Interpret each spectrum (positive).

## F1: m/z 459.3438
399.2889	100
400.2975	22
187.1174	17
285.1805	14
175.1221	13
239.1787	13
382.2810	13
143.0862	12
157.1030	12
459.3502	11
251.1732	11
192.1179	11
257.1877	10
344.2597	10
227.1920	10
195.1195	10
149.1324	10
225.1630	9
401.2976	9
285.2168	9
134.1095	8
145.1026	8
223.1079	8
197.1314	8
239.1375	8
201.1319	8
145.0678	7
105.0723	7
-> Low-mass fragments fit 149.1324 C11H17+, 143.0862 C11H11+. No confident formula. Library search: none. Eluted at 406 s.

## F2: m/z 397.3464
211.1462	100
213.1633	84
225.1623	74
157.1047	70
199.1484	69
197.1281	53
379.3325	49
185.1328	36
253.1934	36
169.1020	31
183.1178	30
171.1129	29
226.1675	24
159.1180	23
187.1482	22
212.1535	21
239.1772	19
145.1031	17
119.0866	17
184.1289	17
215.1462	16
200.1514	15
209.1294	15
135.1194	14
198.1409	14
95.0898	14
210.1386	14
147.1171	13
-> Best ion formula, uncertain: C28H45O+. Another ion of the same compound would help confirm this. Eluted at 442 s.

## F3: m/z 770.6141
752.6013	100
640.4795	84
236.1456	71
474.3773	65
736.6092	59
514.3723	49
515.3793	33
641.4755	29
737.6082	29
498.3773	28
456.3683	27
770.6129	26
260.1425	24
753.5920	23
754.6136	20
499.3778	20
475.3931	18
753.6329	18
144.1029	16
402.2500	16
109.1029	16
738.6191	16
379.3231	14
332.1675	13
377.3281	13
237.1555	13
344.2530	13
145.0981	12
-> Neutral losses: NH3 to 753.5920. Low-mass fragments fit 144.1029 C7H14NO2+. No confident formula. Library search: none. Eluted at 607 s.

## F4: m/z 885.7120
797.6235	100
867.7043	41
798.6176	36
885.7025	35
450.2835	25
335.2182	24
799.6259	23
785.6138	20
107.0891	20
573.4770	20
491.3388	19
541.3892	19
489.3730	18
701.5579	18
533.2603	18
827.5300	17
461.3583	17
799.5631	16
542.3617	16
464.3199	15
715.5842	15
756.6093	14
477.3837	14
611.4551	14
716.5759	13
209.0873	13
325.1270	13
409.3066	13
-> Neutral losses: H2O to 867.7043. No confident formula. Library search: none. Eluted at 649 s.

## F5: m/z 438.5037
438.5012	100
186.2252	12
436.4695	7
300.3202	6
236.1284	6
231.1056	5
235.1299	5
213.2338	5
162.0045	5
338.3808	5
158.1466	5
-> Best ion formula, uncertain: C30H64N+. A better scan would help confirm this. Eluted at 723 s.

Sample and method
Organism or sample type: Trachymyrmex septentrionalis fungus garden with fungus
Mass spectrometer: maXis
This injection: extract: dichloromethane-methanol 2:1; strain: JKS1884; material: fungus garden; method: C18 reverse phase, ESI positive, maXis Q-TOF
Title: 3D Trachymyrmex septentrionalis fungus garden colonized with JKS1884 - deconstruction
